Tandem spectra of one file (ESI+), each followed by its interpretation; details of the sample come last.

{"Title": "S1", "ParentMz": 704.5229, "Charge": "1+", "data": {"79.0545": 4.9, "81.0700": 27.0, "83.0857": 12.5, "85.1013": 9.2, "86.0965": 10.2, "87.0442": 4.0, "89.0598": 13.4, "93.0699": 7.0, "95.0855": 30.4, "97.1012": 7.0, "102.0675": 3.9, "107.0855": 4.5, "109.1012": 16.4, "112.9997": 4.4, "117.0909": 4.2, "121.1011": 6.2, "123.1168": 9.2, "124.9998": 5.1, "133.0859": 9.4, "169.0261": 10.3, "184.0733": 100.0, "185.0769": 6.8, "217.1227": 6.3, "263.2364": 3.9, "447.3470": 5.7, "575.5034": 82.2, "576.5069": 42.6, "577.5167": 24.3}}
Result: Composition C38H75NO8P+; not identified further. Class: Glycerophospholipids. A better scan would help confirm this. Confidence 0.95. RT = 5.4 min.
Peaks: 79.0545: C6H7+; 81.0700: C6H9+; 83.0857: C6H11+; 85.1013: C6H13+; 93.0699: C7H9+; 95.0855: C7H11+; 97.1012: C7H13+; 107.0855: C8H11+; 109.1012: C8H13+; 112.9997: CH6O4P+; 117.0909: C6H13O2+; 121.1011: C9H13+; 123.1168: C9H15+; 124.9998: C2H6O4P+; 169.0261: C4H10O5P+; 184.0733: C5H15NO4P+; 217.1227: C14H17O2+; 575.5034: C37H67O4+; 577.5167: C37H69O4+

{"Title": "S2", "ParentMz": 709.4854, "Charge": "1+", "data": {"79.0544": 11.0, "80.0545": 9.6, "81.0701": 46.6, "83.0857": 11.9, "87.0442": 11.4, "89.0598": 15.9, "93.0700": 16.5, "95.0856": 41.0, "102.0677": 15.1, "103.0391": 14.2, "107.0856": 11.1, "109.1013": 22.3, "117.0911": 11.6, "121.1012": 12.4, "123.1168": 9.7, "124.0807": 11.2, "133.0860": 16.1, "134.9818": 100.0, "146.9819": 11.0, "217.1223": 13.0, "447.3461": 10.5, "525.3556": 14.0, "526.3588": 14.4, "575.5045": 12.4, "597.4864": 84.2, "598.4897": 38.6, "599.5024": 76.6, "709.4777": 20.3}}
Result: Best ion formula, uncertain: C40H70O8P+. A better scan would help confirm this. Confidence 0.78. RT = 5.4 min.
Peaks: 79.0544: C6H7+; 81.0701: C6H9+; 83.0857: C6H11+; 87.0442: C4H7O2+; 93.0700: C7H9+; 95.0856: C7H11+; 103.0391: C4H7O3+; 107.0856: C8H11+; 109.1013: C8H13+; 117.0911: C6H13O2+; 121.1012: C9H13+; 123.1168: C9H15+; 217.1223: C14H17O2+; 447.3461: C28H47O4+; 525.3556: C26H54O8P+; 575.5045: C37H67O4+; 597.4864: C39H65O4+; 599.5024: C39H67O4+; 709.4777: C40H70O8P+ precursor

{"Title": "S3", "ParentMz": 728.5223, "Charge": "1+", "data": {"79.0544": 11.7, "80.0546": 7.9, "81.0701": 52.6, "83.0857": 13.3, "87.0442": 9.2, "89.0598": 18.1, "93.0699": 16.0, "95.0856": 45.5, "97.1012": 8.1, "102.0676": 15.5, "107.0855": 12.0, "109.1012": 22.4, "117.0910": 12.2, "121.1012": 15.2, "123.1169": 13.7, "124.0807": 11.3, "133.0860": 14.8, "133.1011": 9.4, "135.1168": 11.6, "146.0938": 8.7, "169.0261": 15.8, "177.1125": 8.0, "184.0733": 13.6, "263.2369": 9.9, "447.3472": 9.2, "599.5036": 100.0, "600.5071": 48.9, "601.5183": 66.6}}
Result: Best ion formula, uncertain: C40H75NO8P+. Confidence 0.79. RT = 5.6 min.
Peaks: 79.0544: C6H7+; 81.0701: C6H9+; 83.0857: C6H11+; 87.0442: C4H7O2+; 93.0699: C7H9+; 95.0856: C7H11+; 97.1012: C7H13+; 107.0855: C8H11+; 109.1012: C8H13+; 117.0910: C6H13O2+; 121.1012: C9H13+; 123.1169: C9H15+; 133.1011: C10H13+; 135.1168: C10H15+; 169.0261: C4H10O5P+; 184.0733: C5H15NO4P+; 263.2369: C18H31O+; 447.3472: C28H47O4+; 599.5036: C39H67O4+; 601.5183: C39H69O4+
Candidates for C40H71O8P [M+NH4]+, with the chance of each: CCCCCC=CCC=CCCCCCCCC(=O)OCC(COP(=O)(O)OC)OC(=O)CCCCCCCC=CCC=CCCCCC, p=13%; something else, p=87%

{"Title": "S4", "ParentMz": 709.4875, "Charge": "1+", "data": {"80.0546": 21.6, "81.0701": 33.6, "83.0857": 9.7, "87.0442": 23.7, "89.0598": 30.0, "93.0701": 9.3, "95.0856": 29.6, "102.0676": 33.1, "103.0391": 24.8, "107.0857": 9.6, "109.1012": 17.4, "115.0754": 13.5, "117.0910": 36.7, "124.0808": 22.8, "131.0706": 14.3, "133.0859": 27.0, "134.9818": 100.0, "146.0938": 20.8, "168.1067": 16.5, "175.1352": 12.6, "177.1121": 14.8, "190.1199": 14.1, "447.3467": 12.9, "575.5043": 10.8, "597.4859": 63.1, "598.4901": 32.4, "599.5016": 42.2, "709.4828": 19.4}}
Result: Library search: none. No formula scored well. Low-mass fragments fit 131.0706 C6H11O3+, 109.1012 C8H13+, 107.0857 C8H11+, 103.0391 C4H7O3+, 95.0856 C7H11+, 93.0701 C7H9+, 89.0598 C4H9O2+, 87.0442 C4H7O2+, 83.0857 C6H11+, 81.0701 C6H9+. Often a marker: 89.0598 (polyethylene glycol unit); isomers are possible. RT = 5.7 min

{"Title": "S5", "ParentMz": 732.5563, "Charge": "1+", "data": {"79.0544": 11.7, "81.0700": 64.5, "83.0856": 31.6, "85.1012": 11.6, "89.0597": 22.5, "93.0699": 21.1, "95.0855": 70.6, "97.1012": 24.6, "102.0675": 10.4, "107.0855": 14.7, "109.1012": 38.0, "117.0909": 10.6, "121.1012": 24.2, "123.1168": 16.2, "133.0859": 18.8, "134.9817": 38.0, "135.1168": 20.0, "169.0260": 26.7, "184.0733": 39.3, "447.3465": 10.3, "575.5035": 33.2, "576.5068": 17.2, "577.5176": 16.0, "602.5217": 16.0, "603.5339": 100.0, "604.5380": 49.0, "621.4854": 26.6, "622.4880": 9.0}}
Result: C40H79NO8P+; most likely C40H78NO8P as [M+H]+. No structure assigned. Confidence 0.73. RT = 5.8 min.
Peaks: 79.0544: C6H7+; 81.0700: C6H9+; 83.0856: C6H11+; 85.1012: C6H13+; 93.0699: C7H9+; 95.0855: C7H11+; 97.1012: C7H13+; 107.0855: C8H11+; 109.1012: C8H13+; 117.0909: C6H13O2+; 121.1012: C9H13+; 123.1168: C9H15+; 135.1168: C10H15+; 169.0260: C4H10O5P+; 184.0733: C5H15NO4P+; 575.5035: C37H67O4+; 577.5176: C37H69O4+; 603.5339: C39H71O4+; 621.4854: C34H70O7P+
Candidates for C40H75O8P [M+NH4]+, with the chance of each: CCCCCC=CCC=CCCCCCCCC(=O)OC(COC(=O)CCCCCCCCCCCCCCC)COP(=O)(O)OCCC, p=10%; CCCCCC=CCC=CCCCCCCCCCC(=O)OC(COC(=O)CCCCCCCCCCCCCCC)COP(=O)(O)OC, p=4%; CCCCCCCCC=CCCCCCCCC(=O)OCC(COP(=O)(O)OC)OC(=O)CCCCCCCC=CCCCCCCCC, p=4%; something else, p=82%

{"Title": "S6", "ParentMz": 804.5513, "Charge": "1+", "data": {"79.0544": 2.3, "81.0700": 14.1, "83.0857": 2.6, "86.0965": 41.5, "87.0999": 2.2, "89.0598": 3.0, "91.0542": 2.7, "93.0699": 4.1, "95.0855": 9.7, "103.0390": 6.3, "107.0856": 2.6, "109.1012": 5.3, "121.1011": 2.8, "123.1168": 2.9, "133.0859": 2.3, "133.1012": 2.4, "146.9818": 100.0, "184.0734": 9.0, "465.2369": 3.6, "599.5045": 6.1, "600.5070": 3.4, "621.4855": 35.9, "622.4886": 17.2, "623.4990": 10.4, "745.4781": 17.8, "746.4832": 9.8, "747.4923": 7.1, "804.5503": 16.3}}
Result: A weak lead: PC 36:4, C44H80NO8P, [M+Na]+. Confidence 0.59. RT = 5.5 min.
Peaks: 81.0700: C6H9+; 86.0965: C5H12N+; 93.0699: C7H9+; 95.0855: C7H11+; 103.0390: C4H7O3+; 109.1012: C8H13+; 146.9818: C2H5NaO4P+; 745.4781: C41H71NaO8P+ (loss of C3H9N); 747.4923: C41H73NaO8P+ (loss of C3H7N); 804.5503: C44H80NNaO8P+ precursor

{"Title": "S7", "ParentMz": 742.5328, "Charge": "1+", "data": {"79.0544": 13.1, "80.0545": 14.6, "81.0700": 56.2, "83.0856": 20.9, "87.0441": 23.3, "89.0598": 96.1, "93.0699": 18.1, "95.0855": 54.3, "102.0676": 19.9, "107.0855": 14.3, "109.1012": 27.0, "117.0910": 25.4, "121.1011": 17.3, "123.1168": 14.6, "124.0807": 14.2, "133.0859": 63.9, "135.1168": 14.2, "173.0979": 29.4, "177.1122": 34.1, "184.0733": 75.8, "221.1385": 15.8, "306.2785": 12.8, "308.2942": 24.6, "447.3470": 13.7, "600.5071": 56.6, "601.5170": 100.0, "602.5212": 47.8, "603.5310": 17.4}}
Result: Best ion formula, uncertain: C41H75NO8P+. What was isolated is the M+2 isotope of that ion. Confidence 0.72. RT = 5.6 min

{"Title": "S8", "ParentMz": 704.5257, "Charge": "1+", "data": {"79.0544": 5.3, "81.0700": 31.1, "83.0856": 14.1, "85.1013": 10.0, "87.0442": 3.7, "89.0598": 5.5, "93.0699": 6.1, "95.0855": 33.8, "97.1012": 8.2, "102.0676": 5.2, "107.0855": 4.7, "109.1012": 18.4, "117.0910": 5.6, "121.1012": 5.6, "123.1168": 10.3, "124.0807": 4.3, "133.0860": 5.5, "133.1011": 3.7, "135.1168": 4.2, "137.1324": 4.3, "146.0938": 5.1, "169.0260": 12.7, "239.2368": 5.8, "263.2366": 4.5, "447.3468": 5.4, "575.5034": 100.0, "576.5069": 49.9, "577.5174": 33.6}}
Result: C38H75NO8P+; most likely C38H71O8P as [M+NH4]+. No structure assigned. Class: Glycerophospholipids. Confidence 0.95. RT = 5.7 min.
Peaks: 79.0544: C6H7+; 81.0700: C6H9+; 83.0856: C6H11+; 85.1013: C6H13+; 93.0699: C7H9+; 95.0855: C7H11+; 97.1012: C7H13+; 107.0855: C8H11+; 109.1012: C8H13+; 117.0910: C6H13O2+; 121.1012: C9H13+; 123.1168: C9H15+; 135.1168: C10H15+; 137.1324: C10H17+; 169.0260: C4H10O5P+; 239.2368: C16H31O+; 263.2366: C18H31O+; 575.5034: C37H67O4+; 577.5174: C37H69O4+
Candidates for C38H71O8P [M+NH4]+, with the chance of each: CCCCCC=CCC=CCCCCCCCC(=O)OC(COC(=O)CCCCCCCCCCCCCCC)COP(=O)(O)OC, p=30%; CCCCCC=CCC=CCCCCCCCC(=O)OCC(COP(=O)(O)OC)OC(=O)CCCCCCCCCCCCCCC (in silico), p=4%; something else, p=66%

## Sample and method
Organism: Zea mays
MS platform: Q-Exactive
Preparation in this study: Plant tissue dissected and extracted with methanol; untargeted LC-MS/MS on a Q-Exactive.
Sample: treatment: untreated control; material: corn plant tissue; extract: methanol
Data set: Corn-Bacillus Interaction V
